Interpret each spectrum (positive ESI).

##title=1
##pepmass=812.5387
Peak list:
93.070	0.08 C7H9+
104.061	0.08
123.115	0.14 C9H15+
158.968	0.15 CH4O7P+
179.183	0.08
184.072	1.00 C5H15NO4P+
186.076	0.07
198.943	0.08
207.997	0.32
263.207	0.07
267.260	0.08
332.825	0.08
363.283	0.11
471.841	0.07
566.766	0.10
605.558	0.16
629.547	0.21 C41H73O4+
631.555	0.14
645.529	0.08
673.028	0.08
743.760	0.08
812.543	0.17 precursor
Result: C44H79NO10P+; most likely C44H78NO10P as [M+H]+. No structure assigned. A better scan would help confirm this. (p = 0.78). Eluted at 915 s.

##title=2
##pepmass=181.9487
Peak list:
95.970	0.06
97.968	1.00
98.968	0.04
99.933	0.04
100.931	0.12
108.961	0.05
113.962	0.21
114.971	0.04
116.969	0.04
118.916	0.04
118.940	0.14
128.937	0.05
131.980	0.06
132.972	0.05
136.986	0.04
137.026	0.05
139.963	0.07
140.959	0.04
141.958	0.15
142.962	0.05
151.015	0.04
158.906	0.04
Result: Likely inorganic or metal-containing ion. (p = 0.80). Eluted at 784 s.

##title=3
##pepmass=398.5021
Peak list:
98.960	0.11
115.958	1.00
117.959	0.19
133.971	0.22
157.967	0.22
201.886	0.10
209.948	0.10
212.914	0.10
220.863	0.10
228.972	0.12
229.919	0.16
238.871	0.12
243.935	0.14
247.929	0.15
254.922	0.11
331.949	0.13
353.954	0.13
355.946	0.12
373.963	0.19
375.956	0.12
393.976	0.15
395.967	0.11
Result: Likely inorganic or metal-containing ion. A better scan would help confirm this. (p = 0.75). Eluted at 1031 s.

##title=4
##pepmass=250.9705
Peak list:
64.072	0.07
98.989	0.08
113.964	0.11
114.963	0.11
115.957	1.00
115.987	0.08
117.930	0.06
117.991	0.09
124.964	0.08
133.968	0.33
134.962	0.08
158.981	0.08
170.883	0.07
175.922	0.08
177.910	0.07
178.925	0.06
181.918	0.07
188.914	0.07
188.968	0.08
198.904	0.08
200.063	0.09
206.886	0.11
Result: Ranked ion formulas (unconfirmed): C7H8ClN2O2S2+ 0.15. Eluted at 767 s.

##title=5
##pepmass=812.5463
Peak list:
69.990	0.14
77.878	0.15
97.102	0.10 C7H13+
120.966	0.17
129.098	0.20
173.128	0.11
183.111	0.12
184.073	1.00 C5H15NO4P+
197.133	0.10 C15H17+
207.997	0.59
216.098	0.12 C6H19NO5P+
275.130	0.11
281.177	0.11
284.808	0.14
341.307	0.12
474.367	0.10 C26H53NO4P+
540.797	0.12
600.129	0.14
605.555	0.11
629.548	0.31 C41H73O4+
681.829	0.14
812.549	0.11 precursor
Result: C44H79NO10P+; most likely C44H78NO10P as [M+H]+. No structure assigned. Class: Glycerophospholipids. A better scan would help confirm this. (p = 0.86). Eluted at 923 s.

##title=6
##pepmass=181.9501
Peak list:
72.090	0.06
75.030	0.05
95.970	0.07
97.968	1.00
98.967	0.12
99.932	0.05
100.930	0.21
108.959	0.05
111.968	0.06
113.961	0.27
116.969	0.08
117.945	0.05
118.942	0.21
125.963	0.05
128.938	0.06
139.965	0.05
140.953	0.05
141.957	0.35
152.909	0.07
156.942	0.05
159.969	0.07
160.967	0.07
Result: Likely inorganic or metal-containing ion. (p = 0.80). Eluted at 1025 s.

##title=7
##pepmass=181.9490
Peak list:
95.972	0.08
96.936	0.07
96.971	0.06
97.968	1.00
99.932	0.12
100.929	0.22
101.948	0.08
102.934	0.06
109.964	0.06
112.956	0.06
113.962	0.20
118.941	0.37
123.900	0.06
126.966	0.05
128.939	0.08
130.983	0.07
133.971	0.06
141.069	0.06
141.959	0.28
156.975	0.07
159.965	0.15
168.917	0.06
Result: Likely inorganic or metal-containing ion. (p = 0.80). Eluted at 1011 s.

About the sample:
MS platform: maXis
Sample: method: aqueous extract, maXis; run type: blank
Study: Human dataset
MassIVE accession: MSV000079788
